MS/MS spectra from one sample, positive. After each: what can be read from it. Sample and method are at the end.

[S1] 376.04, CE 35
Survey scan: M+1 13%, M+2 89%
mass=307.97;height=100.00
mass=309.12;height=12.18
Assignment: [M+H]+ of C15H16Cl3N3O2; best candidate, uncertain: Prochloraz, CCCN(CCOc1c(Cl)cc(Cl)cc1Cl)C(=O)n1ccnc1. This scan alone may not settle the call. It comes off at 46.4 min.
Possible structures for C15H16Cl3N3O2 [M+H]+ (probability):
Prochloraz, CCCN(CCOc1c(Cl)cc(Cl)cc1Cl)C(=O)n1ccnc1 0.69
something else 0.31

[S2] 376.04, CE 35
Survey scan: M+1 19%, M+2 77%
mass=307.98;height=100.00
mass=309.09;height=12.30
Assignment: Best ion formula, uncertain: C15H17Cl3N3O2+. This scan alone may not settle the call. It comes off at 46.4 min.

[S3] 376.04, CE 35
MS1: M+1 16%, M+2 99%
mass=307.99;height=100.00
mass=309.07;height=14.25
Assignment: [M+H]+ of C15H16Cl3N3O2; best candidate, uncertain: Prochloraz, CCCN(CCOc1c(Cl)cc(Cl)cc1Cl)C(=O)n1ccnc1. This scan alone may not settle the call. It comes off at 46.4 min.
Possible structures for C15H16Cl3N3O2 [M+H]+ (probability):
Prochloraz, CCCN(CCOc1c(Cl)cc(Cl)cc1Cl)C(=O)n1ccnc1 0.69
something else 0.31

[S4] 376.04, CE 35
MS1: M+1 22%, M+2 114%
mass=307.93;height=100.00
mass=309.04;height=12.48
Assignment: Best ion formula, uncertain: C15H17Cl3N3O2+. This scan alone may not settle the call. It comes off at 46.4 min.

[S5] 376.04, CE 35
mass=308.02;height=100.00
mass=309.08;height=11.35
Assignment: Best ion formula, uncertain: C15H17Cl3N3O2+. This scan alone may not settle the call. It comes off at 46.4 min.

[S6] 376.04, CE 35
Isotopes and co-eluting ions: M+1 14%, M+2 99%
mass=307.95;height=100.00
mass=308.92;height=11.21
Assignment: Likely inorganic or metal-containing ion. This scan alone may not settle the call. It comes off at 46.4 min.

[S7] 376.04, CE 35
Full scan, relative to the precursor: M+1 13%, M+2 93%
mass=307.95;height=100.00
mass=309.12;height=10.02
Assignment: Likely inorganic or metal-containing ion. This scan alone may not settle the call. It comes off at 46.5 min.

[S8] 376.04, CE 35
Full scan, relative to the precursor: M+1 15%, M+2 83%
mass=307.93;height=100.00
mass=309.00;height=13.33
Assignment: Likely inorganic or metal-containing ion. This scan alone may not settle the call. It comes off at 46.5 min.

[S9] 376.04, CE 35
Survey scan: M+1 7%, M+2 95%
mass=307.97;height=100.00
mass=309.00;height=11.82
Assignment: Likely inorganic or metal-containing ion. This scan alone may not settle the call. It comes off at 46.5 min.

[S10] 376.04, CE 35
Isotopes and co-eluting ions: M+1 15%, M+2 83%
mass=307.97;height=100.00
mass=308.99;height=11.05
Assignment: Likely inorganic or metal-containing ion. This scan alone may not settle the call. It comes off at 46.5 min.

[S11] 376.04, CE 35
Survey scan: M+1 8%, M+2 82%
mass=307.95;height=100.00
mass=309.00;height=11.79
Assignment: Likely inorganic or metal-containing ion. This scan alone may not settle the call. It comes off at 46.5 min.

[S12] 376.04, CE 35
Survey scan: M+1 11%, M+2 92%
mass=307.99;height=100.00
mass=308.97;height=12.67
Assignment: Likely inorganic or metal-containing ion. This scan alone may not settle the call. It comes off at 46.6 min.

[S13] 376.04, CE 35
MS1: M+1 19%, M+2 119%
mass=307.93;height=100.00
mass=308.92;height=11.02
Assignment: Likely inorganic or metal-containing ion. This scan alone may not settle the call. It comes off at 46.6 min.

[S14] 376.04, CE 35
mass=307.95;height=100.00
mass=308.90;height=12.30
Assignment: Likely inorganic or metal-containing ion. This scan alone may not settle the call. It comes off at 46.6 min.

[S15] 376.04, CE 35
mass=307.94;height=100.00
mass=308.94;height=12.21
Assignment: Likely inorganic or metal-containing ion. This scan alone may not settle the call. It comes off at 46.6 min.

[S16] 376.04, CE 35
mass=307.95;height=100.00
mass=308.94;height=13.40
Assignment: Likely inorganic or metal-containing ion. This scan alone may not settle the call. It comes off at 46.6 min.

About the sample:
Instrument: LTQ-FT (Thermo Fisher Scientific)
Sample metadata: a blank or control run
Study: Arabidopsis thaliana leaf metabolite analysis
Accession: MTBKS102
